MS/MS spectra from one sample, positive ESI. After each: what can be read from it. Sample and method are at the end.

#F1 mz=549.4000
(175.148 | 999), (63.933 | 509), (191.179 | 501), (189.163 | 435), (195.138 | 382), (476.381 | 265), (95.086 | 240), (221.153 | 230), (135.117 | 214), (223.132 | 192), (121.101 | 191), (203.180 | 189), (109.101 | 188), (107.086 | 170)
Tentative composition C32H54NO6+. The selected precursor is its M+1 isotope peak. RT 418 s.

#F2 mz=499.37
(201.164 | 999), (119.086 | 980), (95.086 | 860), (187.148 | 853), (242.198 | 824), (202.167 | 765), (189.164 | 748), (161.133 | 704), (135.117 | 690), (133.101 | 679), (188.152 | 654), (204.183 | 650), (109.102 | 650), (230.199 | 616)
Fragments with one fitting formula: 161.133 C12H17+, 135.117 C10H15+, 133.101 C10H13+, 119.086 C9H11+, 109.102 C8H13+, 95.086 C7H11+. RT 426 s.

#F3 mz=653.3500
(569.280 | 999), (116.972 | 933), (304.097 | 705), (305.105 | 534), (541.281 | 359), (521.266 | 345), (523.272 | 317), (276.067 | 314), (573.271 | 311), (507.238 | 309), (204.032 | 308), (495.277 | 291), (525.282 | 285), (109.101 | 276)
Fragments with one fitting formula: 109.101 C8H13+. RT 426 s.

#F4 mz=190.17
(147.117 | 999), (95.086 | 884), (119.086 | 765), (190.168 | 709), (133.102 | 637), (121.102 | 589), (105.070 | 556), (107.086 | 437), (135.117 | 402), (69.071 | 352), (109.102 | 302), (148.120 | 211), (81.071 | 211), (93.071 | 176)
Fragments with one fitting formula: 135.117 C10H15+. RT 426 s.

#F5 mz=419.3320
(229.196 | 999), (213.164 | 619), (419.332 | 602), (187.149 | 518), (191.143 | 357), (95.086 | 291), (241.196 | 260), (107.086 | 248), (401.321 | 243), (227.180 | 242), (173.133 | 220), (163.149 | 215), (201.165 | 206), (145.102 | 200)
Fragments with one fitting formula: 173.133 C13H17+, 163.149 C12H19+, 145.102 C11H13+, 107.086 C8H11+, 95.086 C7H11+. RT 427 s.

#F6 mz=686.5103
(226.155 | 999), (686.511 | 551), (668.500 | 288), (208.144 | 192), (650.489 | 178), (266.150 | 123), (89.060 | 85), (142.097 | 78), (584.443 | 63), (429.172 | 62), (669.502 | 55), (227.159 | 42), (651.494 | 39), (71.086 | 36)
Fragments with one fitting formula: 142.097 C6H12N3O+, 89.060 C4H9O2+. RT 427 s.

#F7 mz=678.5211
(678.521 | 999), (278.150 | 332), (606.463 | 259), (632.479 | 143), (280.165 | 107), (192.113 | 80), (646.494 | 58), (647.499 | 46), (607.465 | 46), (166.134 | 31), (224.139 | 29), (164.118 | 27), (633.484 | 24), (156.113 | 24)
Tentative composition C40H70NO7+. The selected precursor is its M+2 isotope peak. RT 430 s.

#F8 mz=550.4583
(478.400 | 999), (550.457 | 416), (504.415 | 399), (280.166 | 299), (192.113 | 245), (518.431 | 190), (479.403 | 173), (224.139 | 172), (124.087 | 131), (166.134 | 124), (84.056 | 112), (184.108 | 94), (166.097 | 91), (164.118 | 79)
Fragments with one fitting formula: 166.134 C9H16N3+, 166.097 C8H12N3O+, 164.118 C9H14N3+, 124.087 C6H10N3+. RT 430 s.

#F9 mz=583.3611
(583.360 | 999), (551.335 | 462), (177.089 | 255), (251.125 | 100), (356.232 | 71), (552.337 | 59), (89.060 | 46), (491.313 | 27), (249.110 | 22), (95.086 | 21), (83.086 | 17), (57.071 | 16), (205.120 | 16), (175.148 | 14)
Fragments with one fitting formula: 89.060 C4H9O2+. RT 434 s.

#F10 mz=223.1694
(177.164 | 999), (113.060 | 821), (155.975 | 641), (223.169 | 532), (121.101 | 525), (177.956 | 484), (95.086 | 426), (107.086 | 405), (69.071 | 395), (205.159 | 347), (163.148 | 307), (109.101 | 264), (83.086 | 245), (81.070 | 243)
Fragments with one fitting formula: 163.148 C12H19+, 113.060 C6H9O2+, 109.101 C8H13+, 107.086 C8H11+, 95.086 C7H11+, 83.086 C6H11+, 81.070 C6H9+, 69.071 C5H9+. RT 436 s.

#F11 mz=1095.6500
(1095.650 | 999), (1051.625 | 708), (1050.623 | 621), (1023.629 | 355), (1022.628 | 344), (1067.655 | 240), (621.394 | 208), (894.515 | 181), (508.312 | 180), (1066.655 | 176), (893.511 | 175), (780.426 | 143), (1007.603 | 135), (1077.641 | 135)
Unknown. RT 440 s.

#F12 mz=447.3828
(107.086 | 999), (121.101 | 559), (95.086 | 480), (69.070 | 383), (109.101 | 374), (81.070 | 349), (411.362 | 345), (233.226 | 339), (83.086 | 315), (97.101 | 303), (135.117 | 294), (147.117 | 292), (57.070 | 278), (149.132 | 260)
Fragments with one fitting formula: 149.132 C11H17+, 147.117 C11H15+, 135.117 C10H15+, 109.101 C8H13+, 107.086 C8H11+, 97.101 C7H13+, 95.086 C7H11+, 83.086 C6H11+, 81.070 C6H9+, 69.070 C5H9+, 57.070 C4H9+. RT 441 s.

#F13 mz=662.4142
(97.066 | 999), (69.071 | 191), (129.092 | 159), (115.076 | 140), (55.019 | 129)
Fragments with one fitting formula: 129.092 C7H13O2+, 115.076 C6H11O2+. RT 444 s.

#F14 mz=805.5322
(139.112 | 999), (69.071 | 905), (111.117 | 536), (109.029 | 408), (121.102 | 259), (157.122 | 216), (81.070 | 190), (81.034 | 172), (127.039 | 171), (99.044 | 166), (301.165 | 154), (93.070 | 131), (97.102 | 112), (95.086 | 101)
Fragments with one fitting formula: 157.122 C9H17O2+, 139.112 C9H15O+, 127.039 C6H7O3+, 111.117 C8H15+, 109.029 C6H5O2+, 99.044 C5H7O2+, 97.102 C7H13+, 95.086 C7H11+, 93.070 C7H9+, 81.070 C6H9+, 81.034 C5H5O+, 69.071 C5H9+. RT 448 s.

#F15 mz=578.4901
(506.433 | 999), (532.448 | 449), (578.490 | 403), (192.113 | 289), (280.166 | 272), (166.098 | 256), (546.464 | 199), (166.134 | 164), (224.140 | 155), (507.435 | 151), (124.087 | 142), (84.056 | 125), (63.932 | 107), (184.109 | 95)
Fragments with one fitting formula: 166.134 C9H16N3+, 166.098 C8H12N3O+, 124.087 C6H10N3+. RT 448 s.

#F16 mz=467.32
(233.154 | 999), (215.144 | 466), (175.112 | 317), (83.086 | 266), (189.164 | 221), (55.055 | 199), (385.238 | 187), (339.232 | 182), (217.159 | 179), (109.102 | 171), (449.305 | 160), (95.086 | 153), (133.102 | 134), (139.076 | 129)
Fragments with one fitting formula: 133.102 C10H13+, 109.102 C8H13+, 95.086 C7H11+, 83.086 C6H11+. RT 449 s.

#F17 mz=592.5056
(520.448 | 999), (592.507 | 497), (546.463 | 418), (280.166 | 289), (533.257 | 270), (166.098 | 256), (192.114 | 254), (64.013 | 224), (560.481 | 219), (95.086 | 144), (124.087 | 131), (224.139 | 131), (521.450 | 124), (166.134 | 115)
Fragments with one fitting formula: 166.134 C9H16N3+, 166.098 C8H12N3O+, 124.087 C6H10N3+, 95.086 C7H11+. RT 455 s.

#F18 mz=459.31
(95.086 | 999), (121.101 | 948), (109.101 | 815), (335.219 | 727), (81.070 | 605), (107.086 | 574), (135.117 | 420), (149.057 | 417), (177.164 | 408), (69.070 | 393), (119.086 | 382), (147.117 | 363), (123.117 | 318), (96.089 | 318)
Fragments with one fitting formula: 147.117 C11H15+, 135.117 C10H15+, 123.117 C9H15+, 119.086 C9H11+, 109.101 C8H13+, 107.086 C8H11+, 95.086 C7H11+, 81.070 C6H9+, 69.070 C5H9+. RT 456 s.

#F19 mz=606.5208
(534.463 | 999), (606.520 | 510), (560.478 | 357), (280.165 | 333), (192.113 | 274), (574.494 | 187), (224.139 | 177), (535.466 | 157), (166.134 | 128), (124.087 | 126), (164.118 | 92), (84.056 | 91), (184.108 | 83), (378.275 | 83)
Fragments with one fitting formula: 166.134 C9H16N3+, 164.118 C9H14N3+, 124.087 C6H10N3+, 84.056 C3H6N3+. RT 457 s.

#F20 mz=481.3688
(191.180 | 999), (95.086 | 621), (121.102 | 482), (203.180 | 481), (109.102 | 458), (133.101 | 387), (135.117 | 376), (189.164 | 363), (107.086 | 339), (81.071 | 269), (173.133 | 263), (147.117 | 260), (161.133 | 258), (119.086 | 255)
Fragments with one fitting formula: 173.133 C13H17+, 161.133 C12H17+, 147.117 C11H15+, 135.117 C10H15+, 133.101 C10H13+, 119.086 C9H11+, 109.102 C8H13+, 107.086 C8H11+, 95.086 C7H11+, 81.071 C6H9+. RT 459 s.

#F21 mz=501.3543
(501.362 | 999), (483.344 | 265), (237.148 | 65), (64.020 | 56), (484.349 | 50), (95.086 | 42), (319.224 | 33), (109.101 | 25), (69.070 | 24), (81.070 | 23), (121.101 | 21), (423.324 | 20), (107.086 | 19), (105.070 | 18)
Fragments with one fitting formula: 109.101 C8H13+, 107.086 C8H11+, 105.070 C8H9+, 95.086 C7H11+, 81.070 C6H9+, 69.070 C5H9+. RT 461 s.

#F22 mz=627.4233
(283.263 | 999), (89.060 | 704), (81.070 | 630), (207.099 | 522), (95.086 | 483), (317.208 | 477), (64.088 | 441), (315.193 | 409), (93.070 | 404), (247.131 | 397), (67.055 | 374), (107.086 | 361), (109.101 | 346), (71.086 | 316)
Fragments with one fitting formula: 109.101 C8H13+, 107.086 C8H11+, 95.086 C7H11+, 93.070 C7H9+, 89.060 C4H9O2+, 81.070 C6H9+, 71.086 C5H11+, 67.055 C5H7+. RT 467 s.

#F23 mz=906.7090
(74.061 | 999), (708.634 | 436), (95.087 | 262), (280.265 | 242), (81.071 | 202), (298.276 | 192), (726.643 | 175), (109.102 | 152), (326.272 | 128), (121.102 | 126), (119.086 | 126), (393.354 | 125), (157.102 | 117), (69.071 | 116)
Fragments with one fitting formula: 157.102 C12H13+, 119.086 C9H11+. RT 470 s.

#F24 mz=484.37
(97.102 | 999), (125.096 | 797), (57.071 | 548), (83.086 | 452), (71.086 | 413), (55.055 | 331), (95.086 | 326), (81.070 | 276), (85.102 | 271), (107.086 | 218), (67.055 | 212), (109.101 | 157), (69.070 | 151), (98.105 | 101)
Fragments with one fitting formula: 125.096 C8H13O+, 109.101 C8H13+, 107.086 C8H11+, 97.102 C7H13+, 95.086 C7H11+, 85.102 C6H13+, 83.086 C6H11+, 81.070 C6H9+, 71.086 C5H11+, 69.070 C5H9+, 67.055 C5H7+, 57.071 C4H9+, 55.055 C4H7+. RT 472 s.

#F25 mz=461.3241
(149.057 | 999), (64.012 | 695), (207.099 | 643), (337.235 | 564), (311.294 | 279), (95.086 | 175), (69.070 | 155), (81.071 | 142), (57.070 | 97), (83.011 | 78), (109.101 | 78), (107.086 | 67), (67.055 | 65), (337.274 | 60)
Fragments with one fitting formula: 109.101 C8H13+, 107.086 C8H11+, 95.086 C7H11+, 81.071 C6H9+, 69.070 C5H9+, 67.055 C5H7+, 57.070 C4H9+. RT 477 s.

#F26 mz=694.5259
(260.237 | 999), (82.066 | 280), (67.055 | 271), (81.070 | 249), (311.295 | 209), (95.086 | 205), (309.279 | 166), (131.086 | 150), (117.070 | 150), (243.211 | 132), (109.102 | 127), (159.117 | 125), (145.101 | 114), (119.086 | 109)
Fragments with one fitting formula: 159.117 C12H15+, 145.101 C11H13+, 131.086 C10H11+, 119.086 C9H11+, 117.070 C9H9+, 109.102 C8H13+, 95.086 C7H11+, 82.066 C5H8N+, 81.070 C6H9+, 67.055 C5H7+. RT 479 s.

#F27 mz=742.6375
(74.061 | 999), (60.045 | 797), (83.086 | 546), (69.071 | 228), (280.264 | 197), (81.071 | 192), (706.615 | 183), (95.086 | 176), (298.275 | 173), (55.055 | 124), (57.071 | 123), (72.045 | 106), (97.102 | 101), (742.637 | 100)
Fragments with one fitting formula: 97.102 C7H13+, 95.086 C7H11+, 83.086 C6H11+, 81.071 C6H9+. RT 482 s.

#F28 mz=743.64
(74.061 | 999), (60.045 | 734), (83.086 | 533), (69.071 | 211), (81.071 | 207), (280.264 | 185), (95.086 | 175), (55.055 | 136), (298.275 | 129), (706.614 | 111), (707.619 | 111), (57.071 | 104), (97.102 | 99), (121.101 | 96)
Fragments with one fitting formula: 97.102 C7H13+, 95.086 C7H11+, 83.086 C6H11+, 81.071 C6H9+, 74.061 C3H8NO+, 69.071 C5H9+. RT 483 s.

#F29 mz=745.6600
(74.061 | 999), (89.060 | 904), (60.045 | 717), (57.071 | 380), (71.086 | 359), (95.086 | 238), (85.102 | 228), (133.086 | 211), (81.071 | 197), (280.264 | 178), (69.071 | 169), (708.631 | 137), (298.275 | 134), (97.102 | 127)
Fragments with one fitting formula: 133.086 C6H13O3+, 97.102 C7H13+, 95.086 C7H11+, 89.060 C4H9O2+, 85.102 C6H13+, 81.071 C6H9+, 74.061 C3H8NO+, 71.086 C5H11+, 69.071 C5H9+. RT 488 s.

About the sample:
Organism: Euphorbiaceae
Instrument: Q-Exactive Plus
Study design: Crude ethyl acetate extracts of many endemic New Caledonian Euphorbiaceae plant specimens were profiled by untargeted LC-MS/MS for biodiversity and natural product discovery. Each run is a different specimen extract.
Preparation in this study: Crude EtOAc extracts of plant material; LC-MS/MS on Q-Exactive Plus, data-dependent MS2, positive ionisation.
Method: Q-Exactive Plus, ddMS2, positive mode
Material: plant crude extract
Extract: ethyl acetate
Setting: New Caledonia
Study: New Caledonian Euphorbiaceae part2
